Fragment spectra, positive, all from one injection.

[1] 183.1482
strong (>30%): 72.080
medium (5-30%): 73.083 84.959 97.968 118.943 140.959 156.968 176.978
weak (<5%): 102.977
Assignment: Tentative composition C10H19N2O+. (p = 0.84). RT 221 s.
Annotated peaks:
  m/z 72.080 C4H10N+

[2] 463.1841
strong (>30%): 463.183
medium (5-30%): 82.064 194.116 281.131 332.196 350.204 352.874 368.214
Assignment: Tentative composition C24H28N2NaO6+. (p = 0.62). RT 238 s.
Annotated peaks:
  m/z 463.183 C24H28N2NaO6+ precursor
  m/z 332.196 C21H27NNaO+
  m/z 281.131 C22H17+
  m/z 194.116 C11H16NO2+
  m/z 82.064 C5H8N+

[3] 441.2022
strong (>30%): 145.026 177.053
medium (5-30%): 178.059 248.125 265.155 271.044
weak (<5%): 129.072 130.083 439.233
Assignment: Likely Diferuloyl putrescine, COc1cc(C=CC(=O)NCCCCNC(=O)C=Cc2ccc(O)c(OC)c2)ccc1O or a close isomer (C24H28N2O6, [M+H]+). This scan alone may not settle the call. (p = 0.76). RT 239 s.
Possible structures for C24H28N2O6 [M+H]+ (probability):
  Diferuloyl putrescine, COc1cc(C=CC(=O)NCCCCNC(=O)C=Cc2ccc(O)c(OC)c2)ccc1O 40%
  COc1cc(C=CC(=O)N(CCCCN)C(=O)C=Cc2ccc(O)c(OC)c2)ccc1O 3%
  other 57%
Annotated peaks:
  m/z 177.053 C10H9O3+

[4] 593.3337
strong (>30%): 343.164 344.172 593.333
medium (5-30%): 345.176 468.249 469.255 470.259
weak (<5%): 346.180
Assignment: Likely formula C33H44N4O6 ([M+H]+, ion C33H45N4O6+). Likely class: Tetrapyrroles and derivatives. (p = 0.88). RT 246 s.
Possible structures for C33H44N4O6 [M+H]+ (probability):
  CCC1=C(C)C(=O)NC1CC1=NC(=Cc2[nH]c(CC3NC(=O)C(CC)C3C)c(C)c2CCC(=O)O)C(CCC(=O)O)=C1C (in silico) 12%
  CCC=C(C)C(Cc1[nH]c(C=C2N=C(CC3NC(=O)C(C)=C3CC)C(C)=C2CCC(=O)O)c(CCC(=O)O)c1C)NC=O 4%
  other 84%
Annotated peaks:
  m/z 593.333 C33H45N4O6+ precursor
  m/z 469.255 C28H37O6+
  m/z 468.249 C31H34NO3+
  m/z 344.172 C22H22N3O+
  m/z 343.164 C22H21N3O+•

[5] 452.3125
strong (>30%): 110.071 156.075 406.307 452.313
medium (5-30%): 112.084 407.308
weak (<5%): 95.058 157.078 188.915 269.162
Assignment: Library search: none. No formula scored well. Fragments with one fitting formula: 156.075 C6H10N3O2+, 110.071 C5H8N3+. Often a marker: 110.071 (histidine immonium); isomers are possible. RT 257 s.

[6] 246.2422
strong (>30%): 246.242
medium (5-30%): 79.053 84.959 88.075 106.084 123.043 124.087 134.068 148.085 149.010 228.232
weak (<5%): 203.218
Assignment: Ion formula C14H32NO2+; adduct and structure open. This scan alone may not settle the call. RT 271 s.

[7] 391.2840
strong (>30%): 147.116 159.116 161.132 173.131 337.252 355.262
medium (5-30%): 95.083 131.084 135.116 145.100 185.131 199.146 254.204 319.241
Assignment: Likely formula C24H38O4 ([M+H]+, ion C24H39O4+). Likely class: Steroids and steroid derivatives. (p = 0.80). RT 288 s.
Possible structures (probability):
  CC(CCC(=O)O)C1CCC2C3CC(=O)C4CC(O)CCC4(C)C3CCC12C as [M+H]+ 16%
  3beta,7beta-Dihydroxychol-5-en-24-oic Acid, CC(CCC(=O)O)C1CCC2C3C(O)C=C4CC(O)CCC4(C)C3CCC12C as [M+H]+ 6%
  Muricholic acid, CC(CCC(=O)O)C1CCC2C3C(O)C(O)C4CC(O)CCC4(C)C3CCC12C as [M+H-H2O]+ 4%
  12alpha-hydroxy-3-oxo-5beta-cholan-24-oate, CC(CCC(=O)O)C1CCC2C3CCC4CC(=O)CCC4(C)C3CC(O)C12C as [M+H]+ 4%
  other 70%
Annotated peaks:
  m/z 199.146 C15H19+
  m/z 185.131 C14H17+
  m/z 173.131 C13H17+
  m/z 161.132 C12H17+
  m/z 159.116 C12H15+
  m/z 147.116 C11H15+
  m/z 145.100 C11H13+
  m/z 135.116 C10H15+
  m/z 131.084 C10H11+

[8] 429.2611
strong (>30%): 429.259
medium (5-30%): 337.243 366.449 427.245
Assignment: Ion formula C24H38NaO5+; adduct and structure open. This scan alone may not settle the call. RT 293 s.

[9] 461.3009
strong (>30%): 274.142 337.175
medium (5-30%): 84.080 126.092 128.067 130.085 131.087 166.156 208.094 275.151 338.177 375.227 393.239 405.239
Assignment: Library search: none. No formula scored well. Fragments with one fitting formula: 130.085 C6H12NO2+, 84.080 C5H10N+. Often a marker: 84.080 (lysine or pipecolate immonium); isomers are possible. RT 298 s.

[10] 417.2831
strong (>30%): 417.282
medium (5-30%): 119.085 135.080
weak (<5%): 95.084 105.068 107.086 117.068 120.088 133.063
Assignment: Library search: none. No formula scored well. Fragments with one fitting formula: 135.080 C9H11O+, 119.085 C9H11+. RT 345 s.

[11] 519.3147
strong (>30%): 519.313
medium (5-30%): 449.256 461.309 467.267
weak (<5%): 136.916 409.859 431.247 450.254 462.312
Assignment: Tentative composition C24H48NaO10+. This scan alone may not settle the call. RT 353 s.

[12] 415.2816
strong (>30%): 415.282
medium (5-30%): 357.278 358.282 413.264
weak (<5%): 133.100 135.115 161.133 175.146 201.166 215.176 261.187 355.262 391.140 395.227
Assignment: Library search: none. No formula scored well. Fragments with one fitting formula: 135.115 C10H15+, 133.100 C10H13+. RT 359 s.

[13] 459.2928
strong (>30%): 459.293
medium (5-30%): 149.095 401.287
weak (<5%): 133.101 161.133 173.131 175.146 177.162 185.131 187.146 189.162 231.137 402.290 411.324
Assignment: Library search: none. No formula scored well. Fragments with one fitting formula: 173.131 C13H17+, 149.095 C10H13O+, 133.101 C10H13+. RT 394 s.

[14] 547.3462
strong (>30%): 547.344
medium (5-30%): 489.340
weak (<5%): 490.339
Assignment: Likely formula C26H52O10 ([M+Na]+, ion C26H52NaO10+). (p = 0.90). RT 398 s.
Possible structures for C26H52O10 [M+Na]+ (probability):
  CCCCCCCCCCOCCOCCOCCOCCOCCOCCOCCOCC(=O)O 46%
  other 54%
Annotated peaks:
  m/z 547.344 C26H52NaO10+ precursor
  m/z 489.340 C26H49O8+ (loss of H3NaO2)

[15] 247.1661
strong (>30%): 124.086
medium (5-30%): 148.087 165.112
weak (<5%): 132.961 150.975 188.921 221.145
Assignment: Tentative composition C12H19N6+. (p = 0.74). RT 431 s.
Annotated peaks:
  m/z 165.112 C8H13N4+ (loss of C4H6N2)
  m/z 148.087 C8H10N3+ (loss of C4H9N3)
  m/z 124.086 C6H10N3+

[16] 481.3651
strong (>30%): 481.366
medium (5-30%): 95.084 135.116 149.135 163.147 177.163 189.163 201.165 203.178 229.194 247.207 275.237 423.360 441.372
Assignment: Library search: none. Tentative formulas, best first: C30H50NaO3+, score 0.16. Fragments with one fitting formula: 163.147 C12H19+, 135.116 C10H15+, 95.084 C7H11+. RT 437 s.

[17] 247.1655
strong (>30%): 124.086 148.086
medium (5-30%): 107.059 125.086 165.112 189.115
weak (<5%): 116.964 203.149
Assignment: Tentative composition C12H19N6+. (p = 0.74). RT 494 s.
Annotated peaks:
  m/z 165.112 C8H13N4+ (loss of C4H6N2)
  m/z 148.086 C8H10N3+ (loss of C4H9N3)
  m/z 124.086 C6H10N3+
  m/z 107.059 C6H7N2+

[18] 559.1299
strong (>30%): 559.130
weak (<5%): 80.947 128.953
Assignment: Reads as siloxane background ion. This scan alone may not settle the call. (p = 0.91). RT 503 s.

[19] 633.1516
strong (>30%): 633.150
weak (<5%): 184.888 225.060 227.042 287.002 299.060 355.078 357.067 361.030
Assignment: Reads as siloxane background ion. This scan alone may not settle the call. (p = 0.93). RT 539 s.

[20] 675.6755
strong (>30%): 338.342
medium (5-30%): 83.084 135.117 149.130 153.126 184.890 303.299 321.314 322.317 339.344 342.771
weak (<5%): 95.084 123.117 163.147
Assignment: Ion formula C44H87N2O2+; adduct and structure open. This scan alone may not settle the call. RT 553 s.

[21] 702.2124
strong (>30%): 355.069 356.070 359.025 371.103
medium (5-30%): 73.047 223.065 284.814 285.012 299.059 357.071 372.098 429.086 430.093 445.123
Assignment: Reads as siloxane background ion. (p = 0.95). RT 570 s.

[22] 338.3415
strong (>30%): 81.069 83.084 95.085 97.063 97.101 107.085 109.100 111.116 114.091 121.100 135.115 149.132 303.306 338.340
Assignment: Likely formula C22H43NO ([M+H]+, ion C22H44NO+). Likely class: Fatty Acyls. (p = 0.96). RT 582 s.
Annotated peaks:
  m/z 338.340 C22H44NO+ precursor
  m/z 149.132 C11H17+
  m/z 135.115 C10H15+
  m/z 121.100 C9H13+
  m/z 114.091 C6H12NO+
  m/z 111.116 C8H15+
  m/z 109.100 C8H13+
  m/z 107.085 C8H11+
  m/z 97.101 C7H13+
  m/z 95.085 C7H11+
  m/z 83.084 C6H11+
  m/z 81.069 C6H9+

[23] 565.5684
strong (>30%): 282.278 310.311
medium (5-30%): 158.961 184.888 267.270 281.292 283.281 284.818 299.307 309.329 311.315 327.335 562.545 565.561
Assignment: Tentative composition C36H73N2O2+. This spectrum alone may not be enough to confirm it. RT 583 s.

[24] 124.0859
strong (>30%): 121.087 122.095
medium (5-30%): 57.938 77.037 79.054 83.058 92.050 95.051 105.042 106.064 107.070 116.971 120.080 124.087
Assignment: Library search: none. No formula scored well. Fragments with one fitting formula: 79.054 C6H7+. RT 584 s.

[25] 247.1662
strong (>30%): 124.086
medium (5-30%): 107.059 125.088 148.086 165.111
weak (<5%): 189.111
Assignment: Tentative composition C12H19N6+. (p = 0.74). RT 590 s.
Annotated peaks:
  m/z 148.086 C8H10N3+ (loss of C4H9N3)
  m/z 124.086 C6H10N3+
  m/z 107.059 C6H7N2+

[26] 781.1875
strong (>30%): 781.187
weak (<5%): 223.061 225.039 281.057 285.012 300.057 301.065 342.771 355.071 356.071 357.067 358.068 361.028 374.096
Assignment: Reads as siloxane background ion. (p = 0.95). RT 597 s.

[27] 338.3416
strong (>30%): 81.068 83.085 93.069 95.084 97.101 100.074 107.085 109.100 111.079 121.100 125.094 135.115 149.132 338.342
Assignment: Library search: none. Tentative formulas, best first: C22H44NO+, score 0.87. If right, neutral C22H43NO, [M+H]+. Under C22H44NO+: peaks explained: 149.132 C11H17+, 135.115 C10H15+, 121.100 C9H13+, 111.079 C7H11O+, 109.100 C8H13+, 107.085 C8H11+, 97.101 C7H13+, 95.084 C7H11+, 93.069 C7H9+, 83.085 C6H11+. RT 615 s.

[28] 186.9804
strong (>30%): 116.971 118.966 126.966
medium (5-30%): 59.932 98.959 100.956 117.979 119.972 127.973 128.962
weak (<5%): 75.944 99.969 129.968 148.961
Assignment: Reads as inorganic or metal-containing ion. (p = 0.80). RT 643 s.

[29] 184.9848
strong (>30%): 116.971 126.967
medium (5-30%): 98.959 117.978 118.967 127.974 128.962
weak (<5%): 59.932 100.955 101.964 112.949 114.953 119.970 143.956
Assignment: Reads as inorganic or metal-containing ion. (p = 0.80). RT 648 s.

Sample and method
Sample origin: Mus musculus
Acquired on: maXis
Genotype: TH-Cre
Treatment: control virus (no DREADD) with C21
Material: feces
Time: day 1 of C21
